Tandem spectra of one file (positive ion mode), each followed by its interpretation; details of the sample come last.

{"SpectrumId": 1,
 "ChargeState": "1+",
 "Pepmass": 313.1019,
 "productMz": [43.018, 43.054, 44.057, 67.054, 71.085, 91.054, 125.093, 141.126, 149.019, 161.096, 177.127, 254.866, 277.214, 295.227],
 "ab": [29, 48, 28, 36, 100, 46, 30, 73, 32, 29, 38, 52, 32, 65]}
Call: Low-mass fragments fit 91.054 C7H7+, 71.085 C5H11+, 67.054 C5H7+, 43.054 C3H7+, 43.018 C2H3O+. No formula scored well. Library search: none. tR 9.8 min.

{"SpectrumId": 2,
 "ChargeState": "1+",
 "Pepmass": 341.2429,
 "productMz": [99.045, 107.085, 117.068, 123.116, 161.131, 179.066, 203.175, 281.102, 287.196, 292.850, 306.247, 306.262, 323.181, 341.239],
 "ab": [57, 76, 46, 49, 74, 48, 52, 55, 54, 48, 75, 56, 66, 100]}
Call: Low-mass fragments fit 99.045 C5H7O2+. No formula scored well. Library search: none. tR 9.8 min.

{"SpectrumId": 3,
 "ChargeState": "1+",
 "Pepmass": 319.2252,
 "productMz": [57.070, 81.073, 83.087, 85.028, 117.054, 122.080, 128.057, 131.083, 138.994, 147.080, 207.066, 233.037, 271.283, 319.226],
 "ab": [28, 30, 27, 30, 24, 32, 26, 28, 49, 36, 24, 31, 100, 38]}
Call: Low-mass fragments fit 117.054 C5H9O3+, 85.028 C4H5O2+, 57.070 C4H9+. No formula scored well. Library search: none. tR 9.8 min.

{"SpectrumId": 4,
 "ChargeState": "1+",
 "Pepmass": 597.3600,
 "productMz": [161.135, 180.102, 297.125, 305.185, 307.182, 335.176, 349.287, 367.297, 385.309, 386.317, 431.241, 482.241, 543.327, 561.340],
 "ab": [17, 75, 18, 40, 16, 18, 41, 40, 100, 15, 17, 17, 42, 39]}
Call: Losses from the precursor: 2 H2O to 561.340, 3 H2O to 543.327. No formula scored well. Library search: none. tR 9.8 min.

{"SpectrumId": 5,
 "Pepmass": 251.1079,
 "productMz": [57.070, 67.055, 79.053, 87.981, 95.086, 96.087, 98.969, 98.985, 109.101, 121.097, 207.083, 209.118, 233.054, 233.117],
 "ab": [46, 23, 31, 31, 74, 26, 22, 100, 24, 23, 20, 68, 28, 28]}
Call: Ion formula probably C17H15O2+. This spectrum alone may not be enough to confirm it. Some main peaks are unassigned, so the spectrum may be mixed. tR 9.9 min.

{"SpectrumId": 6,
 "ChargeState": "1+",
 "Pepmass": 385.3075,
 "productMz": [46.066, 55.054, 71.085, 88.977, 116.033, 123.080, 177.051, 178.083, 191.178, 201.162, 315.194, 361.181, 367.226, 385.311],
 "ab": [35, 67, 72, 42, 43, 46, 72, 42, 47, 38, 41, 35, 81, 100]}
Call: Low-mass fragments fit 71.085 C5H11+, 55.054 C4H7+, 46.066 C2H8N+. No formula scored well. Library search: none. tR 9.9 min.

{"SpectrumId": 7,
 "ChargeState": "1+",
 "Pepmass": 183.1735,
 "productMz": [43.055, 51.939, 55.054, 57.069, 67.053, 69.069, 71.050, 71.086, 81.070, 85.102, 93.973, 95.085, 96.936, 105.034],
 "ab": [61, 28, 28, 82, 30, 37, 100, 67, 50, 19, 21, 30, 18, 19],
 "ion": ["C3H7+", "", "C4H7+", "C4H9+", "C5H7+", "C5H9+", "C4H7O+", "C5H11+", "C6H9+", "C6H13+ (C6H10O lost)", "", "C7H11+ (C5H12O lost)", "", ""]}
Call: [M+H-H2O]+ of C12H24O2; a weak lead is Dodecanoic acid, CCCCCCCCCCCC(=O)O or something close to it. Estimated probability 0.69. tR 9.9 min.
Candidates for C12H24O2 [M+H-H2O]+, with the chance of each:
  0.69 Dodecanoic acid, CCCCCCCCCCCC(=O)O
  0.06 Octyl butyrate, CCCCCCCCOC(=O)CCC
  0.04 Octyl isobutyrate, CCCCCCCCOC(=O)C(C)C
  0.21 other

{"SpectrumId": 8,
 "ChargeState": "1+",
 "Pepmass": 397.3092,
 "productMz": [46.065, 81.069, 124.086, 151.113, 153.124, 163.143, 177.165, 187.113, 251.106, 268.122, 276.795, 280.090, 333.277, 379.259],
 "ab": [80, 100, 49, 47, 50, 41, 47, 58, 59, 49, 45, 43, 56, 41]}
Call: Ion formula probably C27H41O2+. This spectrum alone may not be enough to confirm it. Some main peaks are unassigned, so the spectrum may be mixed. tR 9.9 min.

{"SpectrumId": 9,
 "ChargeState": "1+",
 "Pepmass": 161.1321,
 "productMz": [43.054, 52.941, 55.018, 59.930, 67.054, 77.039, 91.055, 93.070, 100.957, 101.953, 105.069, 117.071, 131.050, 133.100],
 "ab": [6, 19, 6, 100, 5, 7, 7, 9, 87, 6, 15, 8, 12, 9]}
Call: Ion formula probably C12H17+. Some main peaks are unassigned, so the spectrum may be mixed. tR 9.9 min.

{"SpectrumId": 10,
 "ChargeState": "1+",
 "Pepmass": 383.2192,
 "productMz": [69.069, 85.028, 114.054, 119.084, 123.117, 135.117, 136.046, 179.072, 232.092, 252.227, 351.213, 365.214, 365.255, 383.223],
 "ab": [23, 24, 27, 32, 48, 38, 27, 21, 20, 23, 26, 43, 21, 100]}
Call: Low-mass fragments fit 135.117 C10H15+, 123.117 C9H15+, 114.054 C5H8NO2+, 85.028 C4H5O2+, 69.069 C5H9+. No formula scored well. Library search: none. tR 10.0 min.

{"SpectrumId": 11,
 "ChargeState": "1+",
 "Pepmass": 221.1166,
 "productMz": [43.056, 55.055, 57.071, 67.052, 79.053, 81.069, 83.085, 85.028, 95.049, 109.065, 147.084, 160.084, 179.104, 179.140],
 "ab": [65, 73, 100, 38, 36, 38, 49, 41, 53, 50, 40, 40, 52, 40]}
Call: Ion formula C13H17O3+; adduct and structure open. tR 10.0 min.

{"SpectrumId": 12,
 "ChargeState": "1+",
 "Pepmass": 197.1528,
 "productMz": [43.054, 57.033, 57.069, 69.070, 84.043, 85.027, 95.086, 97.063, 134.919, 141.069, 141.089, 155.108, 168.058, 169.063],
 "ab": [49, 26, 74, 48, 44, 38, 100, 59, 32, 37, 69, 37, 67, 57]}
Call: Ion formula C12H21O2+; adduct and structure open. tR 10.0 min.

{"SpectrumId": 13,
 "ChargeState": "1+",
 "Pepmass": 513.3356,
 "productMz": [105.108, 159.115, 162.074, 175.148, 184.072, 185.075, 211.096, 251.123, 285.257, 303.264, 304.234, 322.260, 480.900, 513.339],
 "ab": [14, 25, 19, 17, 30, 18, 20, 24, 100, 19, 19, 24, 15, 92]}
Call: No formula scored well. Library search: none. tR 10.0 min.

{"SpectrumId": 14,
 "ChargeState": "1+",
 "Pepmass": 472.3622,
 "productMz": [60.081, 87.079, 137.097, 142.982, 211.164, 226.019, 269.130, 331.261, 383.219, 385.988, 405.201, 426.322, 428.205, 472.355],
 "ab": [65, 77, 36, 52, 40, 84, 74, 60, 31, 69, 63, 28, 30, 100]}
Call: Low-mass fragments fit 137.097 C9H13O+, 60.081 C3H10N+. No formula scored well. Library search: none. tR 10.0 min.

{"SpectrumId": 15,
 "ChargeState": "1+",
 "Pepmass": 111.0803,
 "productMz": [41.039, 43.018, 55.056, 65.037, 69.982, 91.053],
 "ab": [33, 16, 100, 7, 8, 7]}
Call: Ion formula probably C7H11O+. This spectrum alone may not be enough to confirm it. Some main peaks are unassigned, so the spectrum may be mixed. tR 10.1 min.

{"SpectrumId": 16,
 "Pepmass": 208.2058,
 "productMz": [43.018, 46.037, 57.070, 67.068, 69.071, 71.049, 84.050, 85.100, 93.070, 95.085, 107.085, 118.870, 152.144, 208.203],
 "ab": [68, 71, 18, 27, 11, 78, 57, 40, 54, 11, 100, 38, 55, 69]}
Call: Losses from the precursor: C4H8 to 152.144. Low-mass fragments fit 152.144 C10H18N+, 93.070 C7H9+, 57.070 C4H9+. No formula scored well. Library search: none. tR 10.1 min.

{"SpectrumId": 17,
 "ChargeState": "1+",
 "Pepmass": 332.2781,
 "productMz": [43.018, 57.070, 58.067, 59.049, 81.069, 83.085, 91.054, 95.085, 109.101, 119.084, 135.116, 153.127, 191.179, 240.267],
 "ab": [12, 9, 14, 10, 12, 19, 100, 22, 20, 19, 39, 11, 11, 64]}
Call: Candidate ion formulas, none certain: C18H38NO4+ 0.52. If C18H38NO4+: main product ions: 240.267 C16H34N+, 153.127 C10H17O+, 135.116 C10H15+, 119.084 C9H11+, 109.101 C8H13+, 95.085 C7H11+, 91.054 C7H7+, 83.085 C6H11+, 81.069 C6H9+, 59.049 C3H7O+, 57.070 C4H9+, 43.018 C2H3O+. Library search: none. tR 10.1 min.

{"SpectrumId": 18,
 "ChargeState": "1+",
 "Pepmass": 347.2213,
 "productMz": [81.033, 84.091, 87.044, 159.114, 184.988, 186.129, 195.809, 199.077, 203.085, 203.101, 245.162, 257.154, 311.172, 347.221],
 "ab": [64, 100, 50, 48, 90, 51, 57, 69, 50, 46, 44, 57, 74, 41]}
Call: Ion formula probably C21H31O4+. Some main peaks are unassigned, so the spectrum may be mixed. tR 10.2 min.

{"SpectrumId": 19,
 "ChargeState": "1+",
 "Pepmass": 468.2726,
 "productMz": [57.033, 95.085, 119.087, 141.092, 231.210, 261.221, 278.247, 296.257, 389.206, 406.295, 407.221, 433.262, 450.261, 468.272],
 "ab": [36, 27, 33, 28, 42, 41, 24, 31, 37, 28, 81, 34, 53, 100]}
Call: Losses from the precursor: H2O to 450.261. Low-mass fragments fit 141.092 C8H13O2+, 95.085 C7H11+, 57.033 C3H5O+. No formula scored well. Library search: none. tR 10.2 min.

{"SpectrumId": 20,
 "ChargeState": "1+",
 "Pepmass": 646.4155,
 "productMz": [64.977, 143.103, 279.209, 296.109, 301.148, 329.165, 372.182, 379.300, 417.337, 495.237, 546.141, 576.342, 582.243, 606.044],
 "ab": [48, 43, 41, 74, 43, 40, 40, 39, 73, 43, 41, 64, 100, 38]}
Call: Ion formula probably C33H60NO11+. tR 10.2 min.

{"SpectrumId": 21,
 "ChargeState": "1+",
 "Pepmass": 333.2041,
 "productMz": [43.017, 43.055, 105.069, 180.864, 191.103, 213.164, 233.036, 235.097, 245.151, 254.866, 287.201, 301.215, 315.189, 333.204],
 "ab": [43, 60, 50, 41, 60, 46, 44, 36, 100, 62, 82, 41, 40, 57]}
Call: Ion formula probably C20H29O4+. This spectrum alone may not be enough to confirm it. tR 10.2 min.

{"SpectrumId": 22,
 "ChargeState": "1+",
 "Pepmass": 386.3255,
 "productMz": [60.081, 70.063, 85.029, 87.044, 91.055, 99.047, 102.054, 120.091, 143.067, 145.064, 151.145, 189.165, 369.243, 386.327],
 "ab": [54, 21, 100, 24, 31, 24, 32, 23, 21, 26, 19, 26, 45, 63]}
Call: Low-mass fragments fit 91.055 C7H7+, 87.044 C4H7O2+, 85.029 C4H5O2+, 60.081 C3H10N+. No formula scored well. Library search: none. tR 10.2 min.

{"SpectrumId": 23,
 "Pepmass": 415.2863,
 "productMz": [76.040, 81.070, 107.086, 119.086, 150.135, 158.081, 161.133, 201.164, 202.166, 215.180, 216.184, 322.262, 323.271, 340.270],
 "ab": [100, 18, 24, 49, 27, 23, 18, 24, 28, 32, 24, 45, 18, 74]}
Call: Low-mass fragments fit 161.133 C12H17+, 119.086 C9H11+, 107.086 C8H11+, 81.070 C6H9+, 76.040 C2H6NO2+. No formula scored well. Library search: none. tR 10.2 min.

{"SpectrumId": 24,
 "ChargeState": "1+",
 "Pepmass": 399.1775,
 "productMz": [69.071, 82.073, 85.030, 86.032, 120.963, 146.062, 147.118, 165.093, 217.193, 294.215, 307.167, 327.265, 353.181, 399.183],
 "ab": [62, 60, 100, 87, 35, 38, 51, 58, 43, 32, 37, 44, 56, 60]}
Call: Low-mass fragments fit 147.118 C11H15+, 69.071 C5H9+. No formula scored well. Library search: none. tR 10.2 min.

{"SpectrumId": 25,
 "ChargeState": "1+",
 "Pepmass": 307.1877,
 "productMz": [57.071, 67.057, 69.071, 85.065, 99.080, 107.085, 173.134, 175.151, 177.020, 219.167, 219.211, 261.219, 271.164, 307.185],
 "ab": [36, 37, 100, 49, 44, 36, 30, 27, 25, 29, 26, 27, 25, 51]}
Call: Low-mass fragments fit 69.071 C5H9+, 57.071 C4H9+. No formula scored well. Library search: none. tR 10.3 min.

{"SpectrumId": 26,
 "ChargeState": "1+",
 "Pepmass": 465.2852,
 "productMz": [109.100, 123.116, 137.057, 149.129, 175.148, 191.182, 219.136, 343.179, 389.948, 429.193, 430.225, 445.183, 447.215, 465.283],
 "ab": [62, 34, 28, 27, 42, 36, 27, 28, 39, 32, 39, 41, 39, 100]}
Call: No formula scored well. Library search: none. tR 10.3 min.

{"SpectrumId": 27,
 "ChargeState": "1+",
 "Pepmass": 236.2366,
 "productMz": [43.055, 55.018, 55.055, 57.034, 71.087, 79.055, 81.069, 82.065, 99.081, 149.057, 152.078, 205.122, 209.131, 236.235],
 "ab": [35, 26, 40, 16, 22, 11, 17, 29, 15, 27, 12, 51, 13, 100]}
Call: Low-mass fragments fit 82.065 C5H8N+, 81.069 C6H9+, 79.055 C6H7+, 71.087 C5H11+, 55.055 C4H7+, 43.055 C3H7+. No formula scored well. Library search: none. tR 10.3 min.

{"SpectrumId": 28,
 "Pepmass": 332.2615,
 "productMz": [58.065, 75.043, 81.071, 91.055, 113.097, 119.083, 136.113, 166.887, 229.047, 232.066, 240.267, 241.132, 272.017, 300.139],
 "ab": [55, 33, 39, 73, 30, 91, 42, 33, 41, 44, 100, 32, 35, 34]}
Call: Low-mass fragments fit 136.113 C9H14N+, 113.097 C7H13O+, 91.055 C7H7+, 75.043 C3H7O2+, 58.065 C3H8N+. No formula scored well. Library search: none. tR 10.3 min.

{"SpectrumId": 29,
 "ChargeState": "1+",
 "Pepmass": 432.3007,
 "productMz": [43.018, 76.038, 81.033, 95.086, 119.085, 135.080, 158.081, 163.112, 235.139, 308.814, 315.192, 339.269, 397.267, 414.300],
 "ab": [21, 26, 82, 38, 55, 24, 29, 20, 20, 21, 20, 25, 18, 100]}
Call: Low-mass fragments fit 119.085 C9H11+, 95.086 C7H11+, 76.038 C2H6NO2+, 43.018 C2H3O+. No formula scored well. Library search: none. tR 10.3 min.

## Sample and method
Sample origin: Homo sapiens
Mass spectrometer: 6545 Q-TOF LC/MS
This injection: method: reversed-phase LC; dose: 5 uL injection
Title: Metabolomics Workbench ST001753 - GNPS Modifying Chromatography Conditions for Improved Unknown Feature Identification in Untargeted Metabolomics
Tags: GNPS
